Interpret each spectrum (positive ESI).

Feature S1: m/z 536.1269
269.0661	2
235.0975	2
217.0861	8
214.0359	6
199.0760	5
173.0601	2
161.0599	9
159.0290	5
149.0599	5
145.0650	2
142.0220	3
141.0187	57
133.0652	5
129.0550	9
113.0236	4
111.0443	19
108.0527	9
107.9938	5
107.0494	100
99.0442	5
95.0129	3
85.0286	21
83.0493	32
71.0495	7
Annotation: Fragments with one fitting formula: 159.0290 C6H7O5+, 141.0187 C6H5O4+, 129.0550 C6H9O3+, 111.0443 C6H7O2+, 107.0494 C7H7O+, 85.0286 C4H5O2+, 83.0493 C5H7O+, 71.0495 C4H7O+. No formula scored well. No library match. Observed at 3.4 min.

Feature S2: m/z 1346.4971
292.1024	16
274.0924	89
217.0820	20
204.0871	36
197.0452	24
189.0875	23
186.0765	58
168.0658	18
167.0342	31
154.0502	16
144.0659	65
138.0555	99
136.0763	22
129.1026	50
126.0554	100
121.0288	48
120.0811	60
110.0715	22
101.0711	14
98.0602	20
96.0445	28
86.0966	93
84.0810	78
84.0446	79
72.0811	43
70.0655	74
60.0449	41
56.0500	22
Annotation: Fragments with one fitting formula: 168.0658 C8H10NO3+, 154.0502 C7H8NO3+, 144.0659 C6H10NO3+, 138.0555 C7H8NO2+, 136.0763 C8H10NO+, 129.1026 C6H13N2O+, 126.0554 C6H8NO2+, 120.0811 C8H10N+, 110.0715 C5H8N3+, 101.0711 C4H9N2O+, 98.0602 C5H8NO+, 96.0445 C5H6NO+, 86.0966 C5H12N+, 84.0810 C5H10N+, 84.0446 C4H6NO+, 72.0811 C4H10N+, 70.0655 C4H8N+, 60.0449 C2H6NO+, 56.0500 C3H6N+. Possible markers: 136.0763 (tyrosine immonium), 120.0811 (phenylalanine immonium), 110.0715 (histidine immonium). No formula scored well. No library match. Observed at 4.0 min.

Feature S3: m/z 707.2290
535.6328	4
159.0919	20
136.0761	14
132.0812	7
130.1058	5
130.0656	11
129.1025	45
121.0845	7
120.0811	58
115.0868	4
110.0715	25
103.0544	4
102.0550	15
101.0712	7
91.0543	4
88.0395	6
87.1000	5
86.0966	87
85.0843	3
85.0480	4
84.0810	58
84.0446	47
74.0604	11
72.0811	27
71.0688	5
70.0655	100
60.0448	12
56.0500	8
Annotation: Fragments with one fitting formula: 159.0919 C10H11N2+, 136.0761 C8H10NO+, 132.0812 C9H10N+, 130.0656 C9H8N+, 129.1025 C6H13N2O+, 120.0811 C8H10N+, 110.0715 C5H8N3+, 102.0550 C4H8NO2+, 101.0712 C4H9N2O+, 88.0395 C3H6NO2+, 86.0966 C5H12N+, 84.0810 C5H10N+, 84.0446 C4H6NO+, 74.0604 C3H8NO+, 72.0811 C4H10N+, 70.0655 C4H8N+, 60.0448 C2H6NO+, 56.0500 C3H6N+. Possible markers: 159.0919 (tryptophan immonium), 120.0811 (phenylalanine immonium), 110.0715 (histidine immonium). No formula scored well. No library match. Observed at 4.3 min.

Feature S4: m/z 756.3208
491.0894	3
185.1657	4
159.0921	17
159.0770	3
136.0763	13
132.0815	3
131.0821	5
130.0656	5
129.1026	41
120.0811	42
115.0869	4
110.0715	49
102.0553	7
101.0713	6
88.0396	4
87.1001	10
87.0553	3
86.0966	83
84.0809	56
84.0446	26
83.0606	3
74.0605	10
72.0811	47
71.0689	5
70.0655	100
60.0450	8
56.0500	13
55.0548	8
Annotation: Fragments with one fitting formula: 159.0921 C10H11N2+, 136.0763 C8H10NO+, 131.0821 C5H11N2O2+, 130.0656 C9H8N+, 129.1026 C6H13N2O+, 120.0811 C8H10N+, 110.0715 C5H8N3+, 102.0553 C4H8NO2+, 101.0713 C4H9N2O+, 86.0966 C5H12N+, 84.0809 C5H10N+, 84.0446 C4H6NO+, 74.0605 C3H8NO+, 72.0811 C4H10N+, 70.0655 C4H8N+, 60.0450 C2H6NO+, 56.0500 C3H6N+. Possible markers: 159.0921 (tryptophan immonium), 120.0811 (phenylalanine immonium), 110.0715 (histidine immonium). No formula scored well. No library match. Observed at 4.3 min.

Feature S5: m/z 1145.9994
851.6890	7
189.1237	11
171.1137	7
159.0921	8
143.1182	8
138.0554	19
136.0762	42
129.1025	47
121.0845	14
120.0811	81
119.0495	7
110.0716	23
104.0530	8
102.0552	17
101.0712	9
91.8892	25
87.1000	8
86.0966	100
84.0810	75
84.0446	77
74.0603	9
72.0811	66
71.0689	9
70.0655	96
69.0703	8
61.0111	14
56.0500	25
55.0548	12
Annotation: Fragments with one fitting formula: 171.1137 C8H15N2O2+, 159.0921 C10H11N2+, 143.1182 C7H15N2O+, 138.0554 C7H8NO2+, 136.0762 C8H10NO+, 129.1025 C6H13N2O+, 120.0811 C8H10N+, 110.0716 C5H8N3+, 102.0552 C4H8NO2+, 101.0712 C4H9N2O+, 86.0966 C5H12N+, 84.0810 C5H10N+, 84.0446 C4H6NO+, 74.0603 C3H8NO+, 72.0811 C4H10N+, 70.0655 C4H8N+, 69.0703 C5H9+, 56.0500 C3H6N+, 55.0548 C4H7+. Possible markers: 136.0762 (tyrosine immonium), 120.0811 (phenylalanine immonium), 110.0716 (histidine immonium). No formula scored well. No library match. Observed at 3.9 min.

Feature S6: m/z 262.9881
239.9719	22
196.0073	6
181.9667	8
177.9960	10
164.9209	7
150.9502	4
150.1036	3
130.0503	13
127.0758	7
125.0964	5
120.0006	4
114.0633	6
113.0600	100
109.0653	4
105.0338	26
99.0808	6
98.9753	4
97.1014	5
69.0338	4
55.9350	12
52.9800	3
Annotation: No formula scored well. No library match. Observed at 2.9 min.

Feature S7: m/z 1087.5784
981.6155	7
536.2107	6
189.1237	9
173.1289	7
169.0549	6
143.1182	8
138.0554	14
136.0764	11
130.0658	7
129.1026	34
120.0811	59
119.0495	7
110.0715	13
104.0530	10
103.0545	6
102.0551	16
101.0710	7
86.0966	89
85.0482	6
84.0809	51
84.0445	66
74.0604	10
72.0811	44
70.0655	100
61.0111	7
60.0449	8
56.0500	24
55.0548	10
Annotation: Fragments with one fitting formula: 173.1289 C8H17N2O2+, 143.1182 C7H15N2O+, 138.0554 C7H8NO2+, 136.0764 C8H10NO+, 130.0658 C9H8N+, 129.1026 C6H13N2O+, 120.0811 C8H10N+, 110.0715 C5H8N3+, 103.0545 C8H7+, 102.0551 C4H8NO2+, 101.0710 C4H9N2O+, 86.0966 C5H12N+, 84.0809 C5H10N+, 84.0445 C4H6NO+, 74.0604 C3H8NO+, 72.0811 C4H10N+, 70.0655 C4H8N+, 60.0449 C2H6NO+, 56.0500 C3H6N+, 55.0548 C4H7+. Possible markers: 120.0811 (phenylalanine immonium), 86.0966 (leucine or isoleucine immonium), 84.0809 (lysine or pipecolate immonium). No formula scored well. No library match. Observed at 3.8 min.

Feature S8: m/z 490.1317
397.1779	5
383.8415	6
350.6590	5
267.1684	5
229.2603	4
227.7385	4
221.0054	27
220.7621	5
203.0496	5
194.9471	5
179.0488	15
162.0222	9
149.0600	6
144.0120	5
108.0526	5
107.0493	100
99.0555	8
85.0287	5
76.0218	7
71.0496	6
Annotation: Fragments with one fitting formula: 107.0493 C7H7O+, 99.0555 C4H7N2O+, 85.0287 C4H5O2+, 71.0496 C4H7O+. Tentative formulas, best first: C19H28N3O8S2+ (score 0.28, explains 74%). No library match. Observed at 2.4 min.

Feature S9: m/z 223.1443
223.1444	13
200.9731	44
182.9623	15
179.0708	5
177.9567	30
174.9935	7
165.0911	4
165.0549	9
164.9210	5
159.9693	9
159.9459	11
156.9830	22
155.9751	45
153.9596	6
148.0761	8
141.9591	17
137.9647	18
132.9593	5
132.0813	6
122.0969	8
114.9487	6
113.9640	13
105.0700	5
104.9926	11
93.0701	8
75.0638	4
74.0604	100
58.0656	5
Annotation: Ion formula probably C12H19N2O2+. Some main peaks are unassigned, so the spectrum may be mixed. Observed at 2.6 min.

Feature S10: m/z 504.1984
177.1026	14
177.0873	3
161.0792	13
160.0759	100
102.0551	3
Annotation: Tentative formulas, best first: C24H30N3O9+ (score 0.51, explains 67%). If right, neutral C24H29N3O9, [M+H]+. If C24H30N3O9+: fragment formulas: 177.1026 C10H13N2O+, 160.0759 C10H10NO+. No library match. Observed at 0.5 min.

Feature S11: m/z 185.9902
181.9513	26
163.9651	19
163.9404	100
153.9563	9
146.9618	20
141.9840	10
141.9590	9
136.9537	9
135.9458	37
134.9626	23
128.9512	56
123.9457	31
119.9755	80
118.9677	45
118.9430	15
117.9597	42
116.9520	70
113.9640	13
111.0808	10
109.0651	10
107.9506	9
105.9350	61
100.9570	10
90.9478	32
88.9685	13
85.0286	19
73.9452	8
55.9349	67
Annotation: Likely inorganic or metal-containing ion. Observed at 3.2 min.

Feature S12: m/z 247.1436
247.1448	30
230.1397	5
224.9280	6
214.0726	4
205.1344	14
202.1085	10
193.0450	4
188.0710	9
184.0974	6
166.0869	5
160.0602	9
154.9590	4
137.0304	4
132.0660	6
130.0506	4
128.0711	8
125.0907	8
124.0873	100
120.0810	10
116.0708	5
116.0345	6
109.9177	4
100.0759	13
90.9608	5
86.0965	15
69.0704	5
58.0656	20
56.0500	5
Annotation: Ion formula C14H19N2O2+; adduct and structure open. This scan alone may not settle the call. Observed at 2.3 min.

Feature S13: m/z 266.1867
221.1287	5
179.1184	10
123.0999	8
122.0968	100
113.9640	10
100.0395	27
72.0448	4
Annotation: Ion formula probably C14H24N3O2+. This ion alone may not settle the call. Observed at 2.3 min.
Assigned peaks: 72.0448 C3H6NO+; 100.0395 C4H6NO2+; 122.0968 C8H12N+; 179.1184 C10H15N2O+ (C4H9NO lost); 221.1287 C12H17N2O2+ (C2H7N lost)

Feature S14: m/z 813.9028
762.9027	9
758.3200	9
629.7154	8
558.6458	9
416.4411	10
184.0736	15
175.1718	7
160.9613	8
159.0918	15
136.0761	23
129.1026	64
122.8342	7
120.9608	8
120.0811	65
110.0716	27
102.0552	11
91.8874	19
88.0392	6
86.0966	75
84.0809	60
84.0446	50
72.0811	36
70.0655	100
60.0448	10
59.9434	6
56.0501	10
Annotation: Fragments with one fitting formula: 159.0918 C10H11N2+, 136.0761 C8H10NO+, 129.1026 C6H13N2O+, 120.0811 C8H10N+, 110.0716 C5H8N3+, 102.0552 C4H8NO2+, 88.0392 C3H6NO2+, 86.0966 C5H12N+, 84.0809 C5H10N+, 84.0446 C4H6NO+, 72.0811 C4H10N+, 70.0655 C4H8N+, 60.0448 C2H6NO+, 56.0501 C3H6N+. Possible markers: 136.0761 (tyrosine immonium), 120.0811 (phenylalanine immonium), 110.0716 (histidine immonium). No formula scored well. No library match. Observed at 4.3 min.

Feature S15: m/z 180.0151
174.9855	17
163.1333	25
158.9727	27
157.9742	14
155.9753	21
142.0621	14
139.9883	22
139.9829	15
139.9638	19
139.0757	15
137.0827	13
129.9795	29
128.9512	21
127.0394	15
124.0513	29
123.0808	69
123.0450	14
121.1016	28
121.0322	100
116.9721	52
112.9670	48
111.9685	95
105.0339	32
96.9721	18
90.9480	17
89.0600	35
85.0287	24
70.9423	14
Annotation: No formula scored well. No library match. Observed at 2.7 min.

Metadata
Organism: Homo sapiens
Instrument: Q Exactive
Study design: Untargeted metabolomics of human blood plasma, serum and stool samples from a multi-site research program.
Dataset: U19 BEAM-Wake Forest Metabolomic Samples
